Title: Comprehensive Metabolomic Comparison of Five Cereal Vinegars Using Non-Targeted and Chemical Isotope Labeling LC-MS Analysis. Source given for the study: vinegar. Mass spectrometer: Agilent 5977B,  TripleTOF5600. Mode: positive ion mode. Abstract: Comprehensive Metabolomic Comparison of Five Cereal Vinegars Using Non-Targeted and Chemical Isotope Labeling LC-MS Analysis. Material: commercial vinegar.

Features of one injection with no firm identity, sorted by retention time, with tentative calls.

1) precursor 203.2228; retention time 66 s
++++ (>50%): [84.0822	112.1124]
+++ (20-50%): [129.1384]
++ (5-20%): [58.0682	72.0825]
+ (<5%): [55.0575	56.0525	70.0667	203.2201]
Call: Ion formula probably C10H27N4+. A better scan would help confirm this.

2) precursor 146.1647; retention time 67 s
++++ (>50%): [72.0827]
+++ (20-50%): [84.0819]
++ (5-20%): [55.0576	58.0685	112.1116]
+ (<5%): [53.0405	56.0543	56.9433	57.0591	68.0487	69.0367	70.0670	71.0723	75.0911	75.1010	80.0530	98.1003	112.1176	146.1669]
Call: Composition C7H20N3+; not identified further. A better scan would help confirm this. Much of the strong signal is not assigned to this ion.

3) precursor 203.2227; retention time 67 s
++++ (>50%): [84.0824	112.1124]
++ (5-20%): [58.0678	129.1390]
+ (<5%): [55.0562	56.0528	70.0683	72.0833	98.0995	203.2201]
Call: Composition C10H27N4+; not identified further. A better scan would help confirm this. Much of the strong signal is not assigned to this ion.

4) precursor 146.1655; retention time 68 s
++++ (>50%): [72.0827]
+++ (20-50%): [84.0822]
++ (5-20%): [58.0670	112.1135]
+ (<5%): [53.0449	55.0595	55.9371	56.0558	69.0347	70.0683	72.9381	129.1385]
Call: Composition C7H20N3+; not identified further. A better scan would help confirm this. Much of the strong signal is not assigned to this ion.

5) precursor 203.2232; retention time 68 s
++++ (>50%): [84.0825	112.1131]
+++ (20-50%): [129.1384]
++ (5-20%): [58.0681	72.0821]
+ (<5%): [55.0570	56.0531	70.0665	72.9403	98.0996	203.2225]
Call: Composition C10H27N4+; not identified further. A better scan would help confirm this. Much of the strong signal is not assigned to this ion.

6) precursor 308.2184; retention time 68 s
++++ (>50%): [84.0817 [C5H10N+]	216.1234 [C10H18NO4+ (C3H12N2O lost)]	308.2164 [precursor]]
+++ (20-50%): [72.0833	98.0956 [C6H12N+]	112.1126 [C7H14N+ (C6H16N2O5 lost)]	129.1378 [C7H17N2+ (C6H13NO5 lost)]	176.0874	198.1100 [C5H16N3O5+ (C8H14 lost)]	204.1229 [C9H18NO4+ (C4H12N2O lost)]	234.1348 [C10H20NO5+ (C3H10N2 lost)]	272.1963 [C13H26N3O3+ (2 H2O lost)]]
++ (5-20%): [58.0707	70.0670	129.0618	142.0861 [C7H12NO2+ (C6H18N2O3 lost)]	146.1612	155.1187 [C8H15N2O+ (C5H15NO4 lost)]	156.1030 [C8H14NO2+ (C5H16N2O3 lost)]	158.0797	160.0964 [C7H14NO3+ (C6H16N2O2 lost)]	170.1680	174.0777	184.0947	185.1236	185.1328	188.1786	201.1223	202.0982	203.1404 [C9H19N2O3+ (C4H11NO2 lost)]	221.1518 [C12H19N3O+•]	239.1563	290.1965	290.2139	291.1890]
+ (<5%): [202.1118]
Call: C13H30N3O5+; most likely C13H29N3O5 as [M+H]+. No structure assigned. Class: Organooxygen compounds. A better scan would help confirm this.

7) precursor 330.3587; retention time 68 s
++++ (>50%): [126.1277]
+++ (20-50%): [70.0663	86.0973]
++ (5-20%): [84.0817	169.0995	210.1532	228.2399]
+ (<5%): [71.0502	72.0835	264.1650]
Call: Fragments with one fitting formula: 126.1277 C8H16N+, 86.0973 C5H12N+, 84.0817 C5H10N+, 70.0663 C4H8N+.

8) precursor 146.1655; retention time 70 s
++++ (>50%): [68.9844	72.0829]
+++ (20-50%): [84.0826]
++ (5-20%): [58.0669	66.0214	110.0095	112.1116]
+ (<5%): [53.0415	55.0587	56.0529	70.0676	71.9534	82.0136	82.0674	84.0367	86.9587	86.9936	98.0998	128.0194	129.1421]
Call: Composition C7H20N3+; not identified further. A better scan would help confirm this. Much of the strong signal is not assigned to this ion.

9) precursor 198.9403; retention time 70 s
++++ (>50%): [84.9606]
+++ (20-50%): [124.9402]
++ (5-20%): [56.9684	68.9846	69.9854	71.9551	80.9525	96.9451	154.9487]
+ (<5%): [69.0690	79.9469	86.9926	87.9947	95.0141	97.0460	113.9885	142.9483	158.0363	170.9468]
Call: Likely inorganic or metal-containing ion.

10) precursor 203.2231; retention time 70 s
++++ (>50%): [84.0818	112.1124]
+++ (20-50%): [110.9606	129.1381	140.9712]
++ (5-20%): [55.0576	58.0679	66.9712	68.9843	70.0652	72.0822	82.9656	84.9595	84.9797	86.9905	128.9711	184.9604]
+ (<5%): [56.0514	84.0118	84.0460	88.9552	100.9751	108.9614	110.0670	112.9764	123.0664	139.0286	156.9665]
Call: Likely Spermine, NCCCNCCCCNCCCN or a close isomer (C10H26N4, [M+H]+). Much of the strong signal is not assigned to this ion.

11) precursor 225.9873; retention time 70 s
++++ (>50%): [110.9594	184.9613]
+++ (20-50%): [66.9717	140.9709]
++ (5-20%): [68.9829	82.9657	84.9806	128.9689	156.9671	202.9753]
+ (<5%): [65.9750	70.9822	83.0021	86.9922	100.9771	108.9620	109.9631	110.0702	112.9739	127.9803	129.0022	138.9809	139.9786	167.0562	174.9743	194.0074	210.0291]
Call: Likely inorganic or metal-containing ion.

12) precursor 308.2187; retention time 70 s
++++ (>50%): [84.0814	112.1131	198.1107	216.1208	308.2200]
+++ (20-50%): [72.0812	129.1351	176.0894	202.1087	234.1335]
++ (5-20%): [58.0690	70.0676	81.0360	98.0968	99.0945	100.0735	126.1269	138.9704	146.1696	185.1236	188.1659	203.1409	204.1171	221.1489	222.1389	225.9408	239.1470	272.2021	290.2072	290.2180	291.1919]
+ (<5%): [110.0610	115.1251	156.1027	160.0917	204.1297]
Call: Composition C13H30N3O5+; not identified further. A better scan would help confirm this.

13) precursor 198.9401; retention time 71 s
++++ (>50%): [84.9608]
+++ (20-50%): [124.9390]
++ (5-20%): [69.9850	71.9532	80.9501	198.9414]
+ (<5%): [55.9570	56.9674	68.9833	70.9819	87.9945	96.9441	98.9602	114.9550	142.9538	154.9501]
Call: Likely inorganic or metal-containing ion.

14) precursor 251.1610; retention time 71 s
++++ (>50%): [72.0827	198.1119 [C10H16NO3+ (2 H2O + NH3 lost)]	216.1227 [C10H18NO4+ (H2O + NH3 lost)]]
+++ (20-50%): [84.0821]
++ (5-20%): [70.0672	126.0910 [C7H12NO+ (C3H11NO4 lost)]	154.0860 [C8H12NO2+ (C2H11NO3 lost)]	156.1015 [C8H14NO2+ (C2H9NO3 lost)]	215.1389 [C10H19N2O3+ (2 H2O lost)]	233.1481 [C10H21N2O4+ (H2O lost)]	234.1338 [C10H20NO5+ (NH3 lost)]	251.1599 [precursor]]
+ (<5%): [55.0574	69.0349	72.0471	81.0358	85.0299	89.1080	96.0817	110.0605 [C6H8NO+ (C4H15NO4 lost)]	111.0463	112.0759 [C6H10NO+ (C4H13NO4 lost)]	113.1092	114.0915 [C6H12NO+ (C4H11NO4 lost)]	124.0757	136.0748	138.0928	142.0864	144.0648	144.1024	146.0819	150.0914 [C9H12NO+ (CH11NO4 lost)]	162.0754	167.1171	180.1003	197.1292]
Call: C10H23N2O5+; most likely C10H22N2O5 as [M+H]+. No structure assigned.
Possible structures for C10H22N2O5 [M+H]+ (probability): NCCCCNCC(=O)C(O)C(O)C(O)CO (in silico), p=0.10; NCCCCNCC1(O)OCC(O)C(O)C1O (in silico), p=0.06; NCCCCNC(C=O)C(O)C(O)C(O)CO (in silico), p=0.04; none of these, p=0.80

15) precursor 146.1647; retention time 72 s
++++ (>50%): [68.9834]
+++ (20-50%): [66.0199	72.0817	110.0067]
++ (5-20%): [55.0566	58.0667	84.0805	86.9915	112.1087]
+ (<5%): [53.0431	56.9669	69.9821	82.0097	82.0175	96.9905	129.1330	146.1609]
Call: Composition C7H20N3+; not identified further. Much of the strong signal is not assigned to this ion.

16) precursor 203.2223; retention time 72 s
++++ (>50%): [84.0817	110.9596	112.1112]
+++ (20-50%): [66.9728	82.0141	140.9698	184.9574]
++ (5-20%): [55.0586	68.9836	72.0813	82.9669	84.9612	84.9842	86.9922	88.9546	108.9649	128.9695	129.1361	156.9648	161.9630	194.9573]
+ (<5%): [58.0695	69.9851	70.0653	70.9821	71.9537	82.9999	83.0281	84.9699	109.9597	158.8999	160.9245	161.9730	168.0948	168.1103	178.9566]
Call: Composition C10H27N4+; not identified further. Much of the strong signal is not assigned to this ion.
